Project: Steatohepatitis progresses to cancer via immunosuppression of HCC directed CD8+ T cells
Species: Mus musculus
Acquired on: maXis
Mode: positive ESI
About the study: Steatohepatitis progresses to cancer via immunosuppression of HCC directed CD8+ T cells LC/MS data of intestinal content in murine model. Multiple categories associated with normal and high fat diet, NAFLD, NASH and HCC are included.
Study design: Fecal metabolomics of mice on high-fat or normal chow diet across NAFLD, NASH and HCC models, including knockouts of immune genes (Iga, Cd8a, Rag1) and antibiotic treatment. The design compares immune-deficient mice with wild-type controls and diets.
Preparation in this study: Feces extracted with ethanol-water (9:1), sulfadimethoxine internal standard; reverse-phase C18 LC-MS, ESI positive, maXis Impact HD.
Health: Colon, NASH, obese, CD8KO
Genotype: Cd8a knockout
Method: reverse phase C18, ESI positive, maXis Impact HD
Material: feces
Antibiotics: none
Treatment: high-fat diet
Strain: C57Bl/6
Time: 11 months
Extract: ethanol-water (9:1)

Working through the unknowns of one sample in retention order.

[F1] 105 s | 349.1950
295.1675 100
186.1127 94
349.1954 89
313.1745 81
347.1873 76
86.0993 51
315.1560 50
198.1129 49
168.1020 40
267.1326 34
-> Losses from the precursor: 2 H2O to 313.1745. No formula scored well. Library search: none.

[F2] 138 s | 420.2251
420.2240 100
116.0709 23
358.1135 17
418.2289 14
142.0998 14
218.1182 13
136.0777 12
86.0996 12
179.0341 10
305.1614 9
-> Best ion formula, uncertain: C20H30N5O5+. A better scan would help confirm this.

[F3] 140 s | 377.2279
377.2293 100 C17H33N2O7+ (precursor)
323.1953 85
341.2054 55
116.0713 54 C5H10NO2+
200.1290 52 C10H18NO3+ loss of C7H15NO4
359.2176 43 C17H31N2O6+ loss of H2O
86.0987 36
166.1242 35 C10H16NO+
182.1189 28 C10H16NO2+ loss of C7H17NO5
375.2028 28
-> Likely formula C17H32N2O7 ([M+H]+, ion C17H33N2O7+). A better scan would help confirm this. (p = 0.75)

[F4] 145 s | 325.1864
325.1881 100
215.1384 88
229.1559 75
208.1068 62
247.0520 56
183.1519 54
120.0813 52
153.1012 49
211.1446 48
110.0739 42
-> Best ion formula, uncertain: C15H25N4O4+. This ion alone may not settle the call.

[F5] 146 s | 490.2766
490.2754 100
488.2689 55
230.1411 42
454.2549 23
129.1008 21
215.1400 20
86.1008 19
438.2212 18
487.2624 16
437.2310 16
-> No formula scored well. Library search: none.

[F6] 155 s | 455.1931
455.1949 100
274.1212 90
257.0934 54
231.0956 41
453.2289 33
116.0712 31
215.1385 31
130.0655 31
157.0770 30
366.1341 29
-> Small ions: 157.0770 C10H9N2+, 130.0655 C9H8N+, 116.0712 C5H10NO2+. No formula scored well. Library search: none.

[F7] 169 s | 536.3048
213.1249 100 C10H17N2O3+
324.1884 23 C11H26N5O6+
211.1082 16 C10H15N2O3+
534.3095 15
452.2457 13 C25H32N4O4+•
183.1111 12
116.0733 10
534.2631 8
214.1248 7 C14H16NO+
418.1990 7 C21H28N3O6+ loss of C5H14N2O
-> Best ion formula, uncertain: C26H42N5O7+. A better scan would help confirm this. (p = 0.76)

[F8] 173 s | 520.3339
520.3332 100 C22H50NO12+ (precursor)
503.3061 82 C22H47O12+ loss of NH3
89.0619 45
133.0884 21
177.1117 15
504.3114 13
221.1408 11 C13H19NO2+•
518.2874 10
517.3219 10
517.2773 10
-> Best ion formula, uncertain: C22H50NO12+. (p = 0.83)

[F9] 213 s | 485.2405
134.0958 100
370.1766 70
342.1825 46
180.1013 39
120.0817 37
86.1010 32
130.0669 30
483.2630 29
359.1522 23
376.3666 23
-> Small ions: 120.0817 C8H10N+. No formula scored well. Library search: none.

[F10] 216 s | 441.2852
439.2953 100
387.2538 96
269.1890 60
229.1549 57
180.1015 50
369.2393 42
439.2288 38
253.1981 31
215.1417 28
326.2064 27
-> Losses from the precursor: 3 H2O to 387.2538. No formula scored well. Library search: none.

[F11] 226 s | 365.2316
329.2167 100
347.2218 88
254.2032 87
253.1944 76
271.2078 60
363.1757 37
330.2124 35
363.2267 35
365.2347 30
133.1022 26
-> The ion is C21H33O5+. Much of the strong signal is not assigned to this ion.

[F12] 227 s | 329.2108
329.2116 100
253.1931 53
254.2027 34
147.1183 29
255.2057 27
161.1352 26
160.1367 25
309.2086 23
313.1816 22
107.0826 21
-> Small ions: 147.1183 C11H15+. No formula scored well. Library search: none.

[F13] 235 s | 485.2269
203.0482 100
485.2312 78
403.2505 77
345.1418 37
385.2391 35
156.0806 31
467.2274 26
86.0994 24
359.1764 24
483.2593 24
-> Small ions: 156.0806 C11H10N+. No formula scored well. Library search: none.

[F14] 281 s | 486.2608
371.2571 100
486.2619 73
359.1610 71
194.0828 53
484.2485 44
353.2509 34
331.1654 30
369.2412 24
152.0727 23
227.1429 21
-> No formula scored well. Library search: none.

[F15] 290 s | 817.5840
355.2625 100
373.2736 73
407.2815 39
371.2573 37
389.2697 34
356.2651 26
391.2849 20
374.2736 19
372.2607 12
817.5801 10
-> The ion is C48H81O10+.
